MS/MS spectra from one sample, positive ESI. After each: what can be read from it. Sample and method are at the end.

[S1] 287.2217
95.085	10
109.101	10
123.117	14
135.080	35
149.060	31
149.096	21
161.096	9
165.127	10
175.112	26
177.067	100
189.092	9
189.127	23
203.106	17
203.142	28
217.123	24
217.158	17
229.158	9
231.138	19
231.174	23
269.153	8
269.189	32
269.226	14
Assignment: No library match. No formula scored well. Small ions: 123.117 C9H15+, 109.101 C8H13+, 95.085 C7H11+. Retention time: 18.4 min.

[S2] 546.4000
103.039	35	C4H7O3+
121.065	28	C8H9O+
133.086	100
147.080	10	C10H11O+
149.096	7	C10H13O+
165.091	49	C10H13O2+
177.112	29
184.073	5
191.107	6	C12H15O2+
207.998	9
209.117	27	C12H17O3+
221.138	5
247.205	25	C17H27O+
273.221	5	C19H29O+
277.216	5	C18H29O2+
291.232	74	C19H31O2+
315.180	7	C16H27O6+
335.258	13
403.232	42	C20H35O8+ (loss of C9H21N)
459.247	12
460.375	14
529.373	23	C29H53O8+ (loss of NH3)
Assignment: Tentatively CCCCCCCCCc1ccc(OCCOCCOCCOCCOCCOCCOCCO)cc1 or a related isomer (C29H52O8, [M+NH4]+). Estimated probability 0.51. Retention time: 17.8 min.
Possible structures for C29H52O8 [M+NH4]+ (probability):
CCCCCCCCCc1ccc(OCCOCCOCCOCCOCCOCCOCCO)cc1 0.21
CCCCCCC(C)(C)c1ccc(OCCOCCOCCOCCOCCOCCOCCO)cc1 0.17
not listed 0.62

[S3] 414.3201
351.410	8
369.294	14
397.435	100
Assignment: Tentative composition C23H44NO5+. This scan alone may not settle the call. Some main peaks are unassigned, so the spectrum may be mixed. Retention time: 18.0 min.

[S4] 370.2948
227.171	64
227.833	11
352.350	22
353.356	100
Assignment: Composition C21H40NO4+; not identified further. This scan alone may not settle the call. Some main peaks are unassigned, so the spectrum may be mixed. Retention time: 18.6 min.

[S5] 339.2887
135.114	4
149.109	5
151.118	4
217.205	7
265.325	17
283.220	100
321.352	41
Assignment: Tentative composition C21H39O3+. This scan alone may not settle the call. Some main peaks are unassigned, so the spectrum may be mixed. Retention time: 18.1 min.

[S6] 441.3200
121.065	97	C8H9O+
133.086	100
147.080	16	C10H11O+
149.096	5	C10H13O+
163.112	5	C11H15O+
165.091	91	C10H13O2+
177.112	14
209.117	32	C12H17O3+
227.128	9	C12H19O4+
247.205	42	C17H27O+ (loss of C8H18O5)
271.153	7	C14H23O5+ (loss of C11H22O)
291.232	47	C19H31O2+ (loss of C6H14O4)
315.180	52	C16H27O6+ (loss of C9H18)
Assignment: Tentatively CCCCCCCCCc1ccc(OCCOCCOCCOCCOCCO)cc1 or a related isomer (C25H44O6, [M+H]+). Estimated probability 0.52. Retention time: 18.2 min.
Possible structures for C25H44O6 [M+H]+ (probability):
CCCCCCCCCc1ccc(OCCOCCOCCOCCOCCO)cc1 0.21
CCCCCCC(C)(C)c1ccc(OCCOCCOCCOCCOCCO)cc1 0.09
CCC(C)CCC(CC)c1ccc(OCCOCCOCCOCCOCCO)cc1 0.04
not listed 0.66

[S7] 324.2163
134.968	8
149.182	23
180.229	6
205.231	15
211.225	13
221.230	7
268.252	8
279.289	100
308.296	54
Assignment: Tentative composition C18H30NO4+. Retention time: 18.3 min.

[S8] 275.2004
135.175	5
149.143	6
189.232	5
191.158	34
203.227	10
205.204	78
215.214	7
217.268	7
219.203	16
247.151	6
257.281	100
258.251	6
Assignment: Tentative composition C18H27O2+. This scan alone may not settle the call. Some main peaks are unassigned, so the spectrum may be mixed. Retention time: 18.1 min.

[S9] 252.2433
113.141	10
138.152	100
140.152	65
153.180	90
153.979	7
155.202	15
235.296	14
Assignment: Composition C15H30N3+; not identified further. This scan alone may not settle the call. Some main peaks are unassigned, so the spectrum may be mixed. Retention time: 18.4 min.

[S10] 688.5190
97.101	6	C7H13+
111.117	5	C8H15+
117.091	14	C6H13O2+
131.070	4	C6H11O3+
133.086	100	C6H13O3+
177.112	28	C8H17O4+
257.247	5	C16H33O2+
Assignment: Tentatively CCCCCCCCCCCCOCCOCCOCCOCCOCCOCCOCCOCCOCCOCCOCCO or a related isomer (C34H70O12, [M+NH4]+). Estimated probability 0.69. Retention time: 18.2 min.
Possible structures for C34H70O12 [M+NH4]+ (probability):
CCCCCCCCCCCCOCCOCCOCCOCCOCCOCCOCCOCCOCCOCCOCCO 0.69
not listed 0.31

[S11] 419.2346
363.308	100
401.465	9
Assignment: Composition C24H36O4P+; not identified further. This scan alone may not settle the call. Some main peaks are unassigned, so the spectrum may be mixed. Retention time: 18.6 min.

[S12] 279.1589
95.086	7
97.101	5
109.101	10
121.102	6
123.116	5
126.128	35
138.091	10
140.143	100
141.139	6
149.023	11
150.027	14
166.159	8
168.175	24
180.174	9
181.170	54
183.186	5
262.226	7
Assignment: Composition C16H23O4+; not identified further. This scan alone may not settle the call. Some main peaks are unassigned, so the spectrum may be mixed. Retention time: 18.5 min.

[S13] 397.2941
93.070	7	C7H9+
95.086	9	C7H11+
109.101	31	C8H13+
121.065	100	C8H9O+
123.117	12	C9H15+
133.086	34
135.080	8	C9H11O+
137.132	7	C10H17+
147.080	11	C10H11O+
149.060	26	C9H9O2+
149.096	7	C10H13O+
151.148	13	C11H19+
163.111	8	C11H15O+
165.091	61	C10H13O2+
177.091	6	C11H13O2+
209.117	13	C12H17O3+ (loss of C11H24O2)
219.137	5
233.154	5
247.205	18	C17H27O+ (loss of C6H14O4)
271.153	23	C14H23O5+ (loss of C9H18)
275.164	9
291.232	12	C19H31O2+ (loss of C4H10O3)
Assignment: Tentatively nonoxynol 4, CCCCCCCCCc1ccc(OCCOCCOCCOCCO)cc1 or a related isomer (C23H40O5, [M+H]+). Estimated probability 0.51. Retention time: 18.6 min.
Possible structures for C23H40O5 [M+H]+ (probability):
nonoxynol 4, CCCCCCCCCc1ccc(OCCOCCOCCOCCO)cc1 0.09
CCCCCCC(C)(C)c1ccc(OCCOCCOCCOCCO)cc1 0.06
not listed 0.85

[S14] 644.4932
97.101	5	C7H13+
117.091	12	C6H13O2+
133.086	100	C6H13O3+
177.112	28	C8H17O4+
257.247	4	C16H33O2+
Assignment: Tentatively CCCCCCCCCCCCOCCOCCOCCOCCOCCOCCOCCOCCOCCOCCO or a related isomer (C32H66O11, [M+NH4]+). Estimated probability 0.70. Retention time: 18.5 min.
Possible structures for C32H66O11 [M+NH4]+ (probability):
CCCCCCCCCCCCOCCOCCOCCOCCOCCOCCOCCOCCOCCOCCO 0.70
not listed 0.30

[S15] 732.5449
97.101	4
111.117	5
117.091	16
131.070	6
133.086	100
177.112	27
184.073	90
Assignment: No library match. No formula scored well. Small ions: 133.086 C6H13O3+, 131.070 C6H11O3+, 117.091 C6H13O2+. Retention time: 17.9 min.

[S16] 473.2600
134.982	100	CH5NaO4P+
339.289	87	C21H39O3+ (loss of CH4NaO4P)
361.271	8	C21H38NaO3+ (loss of CH5O4P)
473.263	59	precursor
Assignment: Tentatively CCCCCCCCC=CCCCCCCCC(=O)OCC(O)COP(=O)(O)OC or a related isomer (C22H43O7P, [M+Na]+). Class: Glycerophospholipids. Estimated probability 0.54. Retention time: 18.6 min.
Possible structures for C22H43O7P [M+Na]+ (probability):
CCCCCCCCC=CCCCCCCCC(=O)OCC(O)COP(=O)(O)OC 0.54
CCCCCCCCC=CCCCCCCCC(=O)OC(CO)COP(=O)(O)OC 0.08
not listed 0.38

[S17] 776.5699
97.101	7	C7H13+
117.091	23	C6H13O2+
131.070	6	C6H11O3+
133.086	100	C6H13O3+
177.112	20	C8H17O4+
Assignment: Tentatively CCCCCCCCCCCCOCCOCCOCCOCCOCCOCCOCCOCCOCCOCCOCCOCCOCCO or a related isomer (C38H78O14, [M+NH4]+). Estimated probability 0.56. Retention time: 17.7 min.
Possible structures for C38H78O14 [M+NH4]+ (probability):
CCCCCCCCCCCCOCCOCCOCCOCCOCCOCCOCCOCCOCCOCCOCCOCCOCCO 0.56
not listed 0.44

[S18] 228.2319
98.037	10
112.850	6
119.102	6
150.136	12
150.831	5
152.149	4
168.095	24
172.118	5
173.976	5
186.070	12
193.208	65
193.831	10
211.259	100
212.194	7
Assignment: Tentative composition C14H30NO+. This scan alone may not settle the call. Some main peaks are unassigned, so the spectrum may be mixed. Retention time: 18.3 min.

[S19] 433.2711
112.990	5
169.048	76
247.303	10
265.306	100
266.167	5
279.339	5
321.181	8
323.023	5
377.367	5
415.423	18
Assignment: Tentative composition C22H42O6P+. This ion alone may not settle the call. Some main peaks are unassigned, so the spectrum may be mixed. Retention time: 18.7 min.

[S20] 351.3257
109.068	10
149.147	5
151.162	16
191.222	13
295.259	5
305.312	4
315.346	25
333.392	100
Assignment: Tentative composition C23H43O2+. This scan alone may not settle the call. Some main peaks are unassigned, so the spectrum may be mixed. Retention time: 18.5 min.

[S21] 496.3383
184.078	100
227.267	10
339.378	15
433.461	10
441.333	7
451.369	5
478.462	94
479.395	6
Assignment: Tentative composition C24H51NO7P+. Some main peaks are unassigned, so the spectrum may be mixed. Retention time: 18.8 min.

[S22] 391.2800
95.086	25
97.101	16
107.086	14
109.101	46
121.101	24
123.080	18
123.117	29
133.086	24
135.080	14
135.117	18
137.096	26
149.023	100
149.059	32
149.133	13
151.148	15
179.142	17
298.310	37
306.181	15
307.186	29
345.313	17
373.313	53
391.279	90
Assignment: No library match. No formula scored well. Small ions: 151.148 C11H19+, 149.133 C11H17+, 135.117 C10H15+, 133.086 C6H13O3+, 123.117 C9H15+, 123.080 C8H11O+, 121.101 C9H13+, 109.101 C8H13+, 107.086 C8H11+, 97.101 C7H13+, 95.086 C7H11+. Retention time: 17.9 min.

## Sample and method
Organism: Homo sapiens
MS platform: LTQ Orbitrap Velos
Method: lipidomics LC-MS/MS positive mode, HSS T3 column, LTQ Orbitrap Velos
Treatment: icMERS-CoV infection
Material: primary human airway epithelial cells
Time: 0 h
Title: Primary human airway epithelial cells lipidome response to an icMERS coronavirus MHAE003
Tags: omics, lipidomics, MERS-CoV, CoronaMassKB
